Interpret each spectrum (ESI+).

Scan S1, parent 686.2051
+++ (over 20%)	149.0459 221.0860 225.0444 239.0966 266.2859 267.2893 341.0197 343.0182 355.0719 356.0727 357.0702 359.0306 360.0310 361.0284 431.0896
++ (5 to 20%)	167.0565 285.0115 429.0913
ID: Reads as siloxane background ion. Estimated probability 0.95. Retention time: 22.0 min.

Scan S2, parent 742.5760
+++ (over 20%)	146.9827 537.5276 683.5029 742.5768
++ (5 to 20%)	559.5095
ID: Ion C40H82NNaO7P+, likely [M+Na]+ of C40H82NO7P; structure open. Class: Glycerophospholipids. Estimated probability 0.95. Retention time: 21.6 min.
Peaks:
  146.9827 = C2H5NaO4P+
  537.5276 = C35H69O3+
  559.5095 = C35H68NaO3+ (C5H14NO4P lost)
  683.5029 = C37H73NaO7P+ (C3H9N lost)
  742.5768 = C40H82NNaO7P+ precursor

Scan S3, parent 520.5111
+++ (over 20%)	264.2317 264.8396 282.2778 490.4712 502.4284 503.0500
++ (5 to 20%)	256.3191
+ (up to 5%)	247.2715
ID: Ion formula probably C34H66NO2+. Much of the strong signal is not assigned to this ion. Retention time: 21.0 min.

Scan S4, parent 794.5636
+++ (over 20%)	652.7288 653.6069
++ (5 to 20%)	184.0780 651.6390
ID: Ion formula probably C45H79NO8P+. What was isolated is the M+2 isotope of that ion. Retention time: 20.8 min.

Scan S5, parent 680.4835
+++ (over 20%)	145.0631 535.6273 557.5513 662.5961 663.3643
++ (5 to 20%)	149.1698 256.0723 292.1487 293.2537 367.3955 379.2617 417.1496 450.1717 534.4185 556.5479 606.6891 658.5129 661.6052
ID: The ion is C42H67NO4P+. Another ion of the same compound would help confirm this. Much of the strong signal is not assigned to this ion. Retention time: 21.4 min.

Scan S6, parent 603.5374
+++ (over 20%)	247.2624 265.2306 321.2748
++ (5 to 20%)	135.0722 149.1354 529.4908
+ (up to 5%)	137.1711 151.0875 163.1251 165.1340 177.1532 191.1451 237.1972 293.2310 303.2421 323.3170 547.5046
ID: Ion formula probably C39H71O4+. A better scan would help confirm this. Much of the strong signal is not assigned to this ion. Retention time: 21.1 min.

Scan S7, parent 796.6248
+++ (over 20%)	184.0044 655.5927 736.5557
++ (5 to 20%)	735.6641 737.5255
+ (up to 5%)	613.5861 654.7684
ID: Ion formula probably C46H87NO7P+. A better scan would help confirm this. Retention time: 22.0 min.

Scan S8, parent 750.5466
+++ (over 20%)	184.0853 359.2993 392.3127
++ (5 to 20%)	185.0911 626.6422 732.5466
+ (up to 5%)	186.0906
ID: Ion formula probably C43H77NO7P+. A better scan would help confirm this. Retention time: 21.0 min.

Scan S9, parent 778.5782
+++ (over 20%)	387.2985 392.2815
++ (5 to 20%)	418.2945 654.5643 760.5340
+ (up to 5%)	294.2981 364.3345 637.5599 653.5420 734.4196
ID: Ion formula probably C45H81NO7P+. Estimated probability 0.68. Retention time: 22.3 min.
Peaks:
  392.2815 = C23H38NO4+
  654.5643 = C39H77NO4P+ (C6H4O3 lost)

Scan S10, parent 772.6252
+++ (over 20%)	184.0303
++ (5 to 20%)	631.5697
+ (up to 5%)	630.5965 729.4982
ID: The ion is C44H87NO7P+. A better scan would help confirm this. Estimated probability 0.95. Retention time: 22.1 min.
Peaks:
  184.0303 = C8H9O3P+•
  631.5697 = C41H75O4+ (C3H12NO3P lost)

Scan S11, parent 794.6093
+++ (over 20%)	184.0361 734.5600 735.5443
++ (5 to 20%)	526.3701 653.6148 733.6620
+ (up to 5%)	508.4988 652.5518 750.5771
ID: Ion formula probably C46H85NO7P+. Retention time: 21.7 min.

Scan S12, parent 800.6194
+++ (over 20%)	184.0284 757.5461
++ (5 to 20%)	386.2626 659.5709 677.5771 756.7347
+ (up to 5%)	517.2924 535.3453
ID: Ion formula probably C45H87NO8P+. Much of the strong signal is not assigned to this ion. Retention time: 21.8 min.

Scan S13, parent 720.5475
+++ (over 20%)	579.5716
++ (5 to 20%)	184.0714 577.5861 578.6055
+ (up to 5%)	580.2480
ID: Ion formula probably C39H77NO8P+. What was isolated is the M+2 isotope of that ion. Retention time: 21.2 min.

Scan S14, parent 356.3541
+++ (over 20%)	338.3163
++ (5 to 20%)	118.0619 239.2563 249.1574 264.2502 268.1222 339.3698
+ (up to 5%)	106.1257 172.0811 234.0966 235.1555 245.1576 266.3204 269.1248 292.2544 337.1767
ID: Ion formula probably C22H46NO2+. Retention time: 22.2 min.

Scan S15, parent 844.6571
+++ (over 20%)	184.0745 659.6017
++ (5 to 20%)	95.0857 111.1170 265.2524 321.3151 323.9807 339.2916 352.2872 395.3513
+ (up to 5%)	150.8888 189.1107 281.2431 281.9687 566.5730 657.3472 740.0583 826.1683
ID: By mass alone: 111.1170 C8H15+, 95.0857 C7H11+. No confident formula. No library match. Retention time: 20.9 min.

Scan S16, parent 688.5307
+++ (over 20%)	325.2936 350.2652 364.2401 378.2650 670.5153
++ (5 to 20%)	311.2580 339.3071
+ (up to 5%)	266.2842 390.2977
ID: Ion formula probably C38H75NO7P+. A better scan would help confirm this. Estimated probability 0.72. Retention time: 21.2 min.
Peaks:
  339.3071 = C25H39+
  378.2650 = C22H36NO4+

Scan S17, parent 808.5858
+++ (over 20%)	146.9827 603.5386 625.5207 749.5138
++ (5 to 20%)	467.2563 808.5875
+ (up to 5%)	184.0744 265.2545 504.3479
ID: Ion C44H84NNaO8P+, likely [M+Na]+ of C44H84NO8P; structure open. Class: Glycerophospholipids. Estimated probability 0.70. Retention time: 20.7 min.
Peaks:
  146.9827 = C2H5NaO4P+
  265.2545 = C18H33O+
  467.2563 = C23H41NaO6P+
  603.5386 = C39H71O4+
  749.5138 = C41H75NaO8P+ (C3H9N lost)
  808.5875 = C44H84NNaO8P+ precursor

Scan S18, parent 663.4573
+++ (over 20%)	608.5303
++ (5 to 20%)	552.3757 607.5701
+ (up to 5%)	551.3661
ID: The ion is C42H64O4P+. A better scan would help confirm this. Much of the strong signal is not assigned to this ion. Retention time: 21.5 min.

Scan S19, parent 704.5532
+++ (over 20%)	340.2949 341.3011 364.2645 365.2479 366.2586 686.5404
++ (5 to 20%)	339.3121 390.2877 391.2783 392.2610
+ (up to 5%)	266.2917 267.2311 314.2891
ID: Tentatively the lipid PE O-34:2 (C39H76NO7P, [M+H]+). What was isolated is the M+2 isotope of that ion. Estimated probability 0.66. Retention time: 21.9 min.

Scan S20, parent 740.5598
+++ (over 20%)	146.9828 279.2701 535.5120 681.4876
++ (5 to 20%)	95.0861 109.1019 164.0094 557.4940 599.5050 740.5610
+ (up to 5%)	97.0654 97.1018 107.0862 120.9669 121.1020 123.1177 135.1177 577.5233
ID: Ion C40H80NNaO7P+, likely [M+Na]+ of C40H80NO7P; structure open. Class: Glycerophospholipids. Estimated probability 0.88. Retention time: 21.4 min.
Peaks:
  95.0861 = C7H11+
  97.0654 = C6H9O+
  97.1018 = C7H13+
  109.1019 = C8H13+
  121.1020 = C9H13+
  135.1177 = C10H15+
  146.9828 = C2H5NaO4P+
  164.0094 = C2H8NNaO4P+
  279.2701 = C19H35O+
  535.5120 = C35H67O3+
  557.4940 = C35H66NaO3+ (C5H14NO4P lost)
  577.5233 = C37H69O4+ (C3H11NNaO3P lost)
  681.4876 = C37H71NaO7P+ (C3H9N lost)
  740.5610 = C40H80NNaO7P+ precursor

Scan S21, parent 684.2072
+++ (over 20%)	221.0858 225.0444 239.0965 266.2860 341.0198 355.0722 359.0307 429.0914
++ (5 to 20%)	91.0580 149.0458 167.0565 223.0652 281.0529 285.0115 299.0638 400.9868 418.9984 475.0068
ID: Reads as siloxane background ion. Estimated probability 0.95. Retention time: 22.0 min.

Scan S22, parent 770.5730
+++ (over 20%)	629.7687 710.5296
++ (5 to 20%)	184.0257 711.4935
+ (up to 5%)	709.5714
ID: Ion formula probably C43H81NO8P+. Much of the strong signal is not assigned to this ion. Retention time: 21.9 min.

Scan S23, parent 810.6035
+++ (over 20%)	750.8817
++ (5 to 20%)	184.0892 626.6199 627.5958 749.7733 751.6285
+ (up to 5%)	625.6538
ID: Ion formula probably C46H85NO8P+. Much of the strong signal is not assigned to this ion. Retention time: 20.9 min.

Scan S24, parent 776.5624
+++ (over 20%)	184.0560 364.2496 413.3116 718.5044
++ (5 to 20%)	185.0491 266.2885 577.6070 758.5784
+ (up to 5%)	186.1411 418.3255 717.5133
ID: Ion formula probably C45H79NO7P+. Class: Glycerophospholipids. Estimated probability 0.77. Retention time: 21.1 min.
Peaks:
  364.2496 = C21H34NO4+
  413.3116 = C30H39N+•

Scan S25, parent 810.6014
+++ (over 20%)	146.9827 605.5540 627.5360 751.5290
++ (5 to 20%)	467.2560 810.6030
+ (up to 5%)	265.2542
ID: The ion is C44H86NNaO8P+. A better scan would help confirm this. Estimated probability 0.90. Retention time: 22.3 min.
Peaks:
  146.9827 = C2H5NaO4P+
  467.2560 = C23H41NaO6P+
  605.5540 = C39H73O4+
  627.5360 = C39H72NaO4+ (C5H14NO4P lost)
  751.5290 = C41H77NaO8P+ (C3H9N lost)
  810.6030 = C44H86NNaO8P+ precursor

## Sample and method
Species: Homo sapiens
MS platform: LTQ Orbitrap Velos
Study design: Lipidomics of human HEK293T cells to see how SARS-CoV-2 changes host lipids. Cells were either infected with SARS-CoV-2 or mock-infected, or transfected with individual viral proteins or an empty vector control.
This injection: treatment: viral protein NSP9 plasmid; strain: HEK293T; material: cells; time: 48 h
Dataset: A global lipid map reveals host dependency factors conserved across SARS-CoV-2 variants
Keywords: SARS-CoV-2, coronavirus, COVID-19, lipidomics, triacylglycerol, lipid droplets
